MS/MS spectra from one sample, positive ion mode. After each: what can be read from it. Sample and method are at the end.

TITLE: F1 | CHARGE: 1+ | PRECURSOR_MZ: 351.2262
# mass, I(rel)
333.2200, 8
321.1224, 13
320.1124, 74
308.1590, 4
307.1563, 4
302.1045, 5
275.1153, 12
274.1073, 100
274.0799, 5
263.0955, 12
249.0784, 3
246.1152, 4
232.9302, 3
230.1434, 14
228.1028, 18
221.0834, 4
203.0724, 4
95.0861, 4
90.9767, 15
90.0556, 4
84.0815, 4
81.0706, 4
Ion formula probably C17H32N2NaO4+. Another ion of the same compound would help confirm this. Much of the strong signal is not assigned to this ion. Retention time: 2.8 min.

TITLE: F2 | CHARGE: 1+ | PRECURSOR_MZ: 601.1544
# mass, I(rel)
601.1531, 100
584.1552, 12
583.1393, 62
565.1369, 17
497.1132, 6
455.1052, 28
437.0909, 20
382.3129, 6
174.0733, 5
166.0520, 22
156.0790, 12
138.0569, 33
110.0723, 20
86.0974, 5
Ion formula probably C27H30NaO14+. A better scan would help confirm this. Retention time: 2.4 min.

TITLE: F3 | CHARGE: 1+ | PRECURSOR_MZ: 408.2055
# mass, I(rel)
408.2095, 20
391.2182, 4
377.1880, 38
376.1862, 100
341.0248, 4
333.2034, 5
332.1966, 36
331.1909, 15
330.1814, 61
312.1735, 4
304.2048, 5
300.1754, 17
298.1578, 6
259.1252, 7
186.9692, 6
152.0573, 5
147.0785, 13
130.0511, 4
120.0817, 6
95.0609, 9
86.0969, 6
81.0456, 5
Fragments with one fitting formula: 120.0817 C8H10N+, 95.0609 C5H7N2+, 86.0969 C5H12N+, 81.0456 C4H5N2+. Retention time: 3.0 min.

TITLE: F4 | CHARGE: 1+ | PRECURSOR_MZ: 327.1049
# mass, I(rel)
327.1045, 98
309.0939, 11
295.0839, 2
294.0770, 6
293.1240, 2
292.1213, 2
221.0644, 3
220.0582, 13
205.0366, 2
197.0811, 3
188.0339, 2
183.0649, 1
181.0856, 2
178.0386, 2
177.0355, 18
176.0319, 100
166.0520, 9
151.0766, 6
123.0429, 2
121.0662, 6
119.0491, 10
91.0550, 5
Mass differences fit H2O to 309.0939. Fragments with one fitting formula: 91.0550 C7H7+. Retention time: 2.5 min.

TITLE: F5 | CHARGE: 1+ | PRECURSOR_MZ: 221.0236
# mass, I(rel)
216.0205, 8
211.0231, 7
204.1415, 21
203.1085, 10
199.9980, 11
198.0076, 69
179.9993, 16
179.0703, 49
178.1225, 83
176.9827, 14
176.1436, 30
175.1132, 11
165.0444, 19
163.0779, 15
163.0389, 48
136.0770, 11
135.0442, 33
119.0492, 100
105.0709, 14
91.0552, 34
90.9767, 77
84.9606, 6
No annotation. Retention time: 2.6 min.

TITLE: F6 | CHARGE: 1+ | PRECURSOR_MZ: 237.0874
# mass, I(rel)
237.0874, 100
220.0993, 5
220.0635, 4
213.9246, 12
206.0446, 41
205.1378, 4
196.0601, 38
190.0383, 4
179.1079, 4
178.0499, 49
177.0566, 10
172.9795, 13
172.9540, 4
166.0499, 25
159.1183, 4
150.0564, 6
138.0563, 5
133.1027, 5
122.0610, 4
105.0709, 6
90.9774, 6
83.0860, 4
Ion formula probably C11H13N2O4+. Retention time: 2.8 min.
Peak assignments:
- 122.0610 C7H8NO+ (C4H5NO3 lost)
- 166.0499 C8H8NO3+ (C3H5NO lost)
- 178.0499 C9H8NO3+ (C2H5NO lost)
- 196.0601 C9H10NO4+ (C2H3N lost)
- 206.0446 C10H8NO4+ (CH5N lost)
- 237.0874 C11H13N2O4+ precursor

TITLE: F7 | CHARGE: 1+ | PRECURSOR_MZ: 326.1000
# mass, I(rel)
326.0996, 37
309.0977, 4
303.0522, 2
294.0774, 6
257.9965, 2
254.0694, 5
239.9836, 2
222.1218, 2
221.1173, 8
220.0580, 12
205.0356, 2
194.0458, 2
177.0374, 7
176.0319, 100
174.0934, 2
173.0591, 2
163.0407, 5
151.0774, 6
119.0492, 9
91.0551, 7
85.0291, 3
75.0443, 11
Ion formula probably C16H17NNaO5+. Retention time: 2.5 min.
Peak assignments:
- 75.0443 C3H7O2+
- 91.0551 C7H7+
- 119.0492 C8H7O+
- 176.0319 C7H7NNaO3+ (C9H10O2 lost)
- 220.0580 C9H11NNaO4+ (C7H6O lost)
- 221.1173 C13H17O3+ (C3NNaO2 lost)
- 326.0996 C16H17NNaO5+ precursor

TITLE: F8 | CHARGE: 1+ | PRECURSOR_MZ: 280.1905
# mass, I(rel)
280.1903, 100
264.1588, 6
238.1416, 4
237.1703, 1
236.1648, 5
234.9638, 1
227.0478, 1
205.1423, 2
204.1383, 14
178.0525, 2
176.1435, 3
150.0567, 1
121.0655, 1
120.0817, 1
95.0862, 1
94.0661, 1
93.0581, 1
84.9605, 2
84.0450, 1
Ion formula probably C16H26NO3+. Retention time: 2.5 min.
Peak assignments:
- 84.0450 C4H6NO+ (C12H20O2 lost)
- 95.0862 C7H11+ (C9H15NO3 lost)
- 120.0817 C8H10N+ (C8H16O3 lost)
- 121.0655 C8H9O+ (C8H17NO2 lost)
- 176.1435 C12H18N+ (C4H8O3 lost)
- 204.1383 C13H18NO+ (C3H8O2 lost)
- 236.1648 C14H22NO2+ (C2H4O lost)
- 264.1588 C15H22NO3+ (CH4 lost)
- 280.1903 C16H26NO3+ precursor

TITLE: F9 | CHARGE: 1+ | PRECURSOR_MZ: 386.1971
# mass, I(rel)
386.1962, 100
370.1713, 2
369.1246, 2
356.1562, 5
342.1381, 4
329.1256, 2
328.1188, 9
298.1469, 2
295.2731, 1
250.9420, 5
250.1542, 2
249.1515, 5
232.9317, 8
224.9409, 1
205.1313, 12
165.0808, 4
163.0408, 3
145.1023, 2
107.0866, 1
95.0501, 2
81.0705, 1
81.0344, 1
Fragments with one fitting formula: 95.0501 C6H7O+, 81.0705 C6H9+, 81.0344 C5H5O+. Retention time: 2.9 min.

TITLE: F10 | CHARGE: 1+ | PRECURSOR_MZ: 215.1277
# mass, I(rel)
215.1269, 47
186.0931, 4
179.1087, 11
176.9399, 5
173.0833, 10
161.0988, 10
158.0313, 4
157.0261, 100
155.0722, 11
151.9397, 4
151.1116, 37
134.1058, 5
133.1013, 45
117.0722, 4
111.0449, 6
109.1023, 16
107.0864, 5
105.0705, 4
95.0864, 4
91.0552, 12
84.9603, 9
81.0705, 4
Composition C11H19O4+; not identified further. A better scan would help confirm this. Retention time: 2.7 min.

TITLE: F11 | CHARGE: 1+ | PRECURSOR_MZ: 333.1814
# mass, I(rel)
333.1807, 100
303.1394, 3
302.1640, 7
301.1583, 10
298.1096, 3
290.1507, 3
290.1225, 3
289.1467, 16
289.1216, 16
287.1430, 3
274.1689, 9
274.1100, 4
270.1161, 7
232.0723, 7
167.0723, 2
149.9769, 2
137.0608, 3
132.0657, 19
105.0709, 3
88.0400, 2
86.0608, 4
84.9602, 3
Fragments with one fitting formula: 132.0657 C5H10NO3+, 88.0400 C3H6NO2+, 86.0608 C4H8NO+. Retention time: 2.7 min.

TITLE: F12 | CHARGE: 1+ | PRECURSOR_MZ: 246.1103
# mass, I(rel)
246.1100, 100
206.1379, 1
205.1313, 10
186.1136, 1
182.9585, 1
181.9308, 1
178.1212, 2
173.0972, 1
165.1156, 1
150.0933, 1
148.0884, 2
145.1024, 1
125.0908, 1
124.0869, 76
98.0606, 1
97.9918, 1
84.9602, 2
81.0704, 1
Ion formula probably C12H17NNaO3+. Another ion of the same compound would help confirm this. Retention time: 3.0 min.

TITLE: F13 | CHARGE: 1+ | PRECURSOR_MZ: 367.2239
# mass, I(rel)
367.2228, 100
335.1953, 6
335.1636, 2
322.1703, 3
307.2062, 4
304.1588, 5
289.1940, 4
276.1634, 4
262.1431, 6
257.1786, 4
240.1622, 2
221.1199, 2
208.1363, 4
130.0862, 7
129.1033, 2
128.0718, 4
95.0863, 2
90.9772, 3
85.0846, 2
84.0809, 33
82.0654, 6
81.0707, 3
Fragments with one fitting formula: 95.0863 C7H11+, 84.0809 C5H10N+, 82.0654 C5H8N+, 81.0707 C6H9+. Retention time: 3.0 min.

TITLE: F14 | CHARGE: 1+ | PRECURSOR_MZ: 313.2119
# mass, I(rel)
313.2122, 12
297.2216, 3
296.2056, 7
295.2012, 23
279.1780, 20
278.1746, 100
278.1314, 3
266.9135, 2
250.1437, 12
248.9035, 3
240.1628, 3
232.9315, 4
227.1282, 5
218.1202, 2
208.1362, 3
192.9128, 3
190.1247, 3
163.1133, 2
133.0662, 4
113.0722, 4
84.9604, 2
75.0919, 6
Ion formula probably C16H29N2O4+. Retention time: 2.7 min.
Peak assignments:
- 75.0919 C3H11N2+
- 227.1282 C12H19O4+ (C4H10N2 lost)
- 250.1437 C14H20NO3+ (C2H9NO lost)
- 278.1746 C16H24NO3+ (H2O + NH3 lost)
- 295.2012 C16H27N2O3+ (H2O lost)
- 313.2122 C16H29N2O4+ precursor

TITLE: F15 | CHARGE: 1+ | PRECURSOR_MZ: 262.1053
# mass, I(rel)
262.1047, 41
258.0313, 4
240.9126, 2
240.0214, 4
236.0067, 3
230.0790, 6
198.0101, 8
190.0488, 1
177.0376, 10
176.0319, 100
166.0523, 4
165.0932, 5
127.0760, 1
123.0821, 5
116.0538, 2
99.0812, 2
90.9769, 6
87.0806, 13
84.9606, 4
Ion formula probably C12H17NNaO4+. Retention time: 2.6 min.
Peak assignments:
- 87.0806 C5H11O+ (C7H6NNaO3 lost)
- 176.0319 C7H7NNaO3+ (C5H10O lost)
- 230.0790 C11H13NNaO3+ (CH4O lost)
- 262.1047 C12H17NNaO4+ precursor

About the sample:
Organism: Zea mays with Bacillus subtilis
MS platform: Q-Exactive
Preparation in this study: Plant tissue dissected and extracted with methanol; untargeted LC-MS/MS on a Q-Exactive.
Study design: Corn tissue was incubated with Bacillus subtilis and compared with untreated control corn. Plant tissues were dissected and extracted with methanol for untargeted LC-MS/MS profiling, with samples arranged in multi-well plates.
Treatment: Bacillus subtilis inoculation
Extract: methanol
Material: corn plant tissue
Study: Corn-Bacillus Interaction V
Accession: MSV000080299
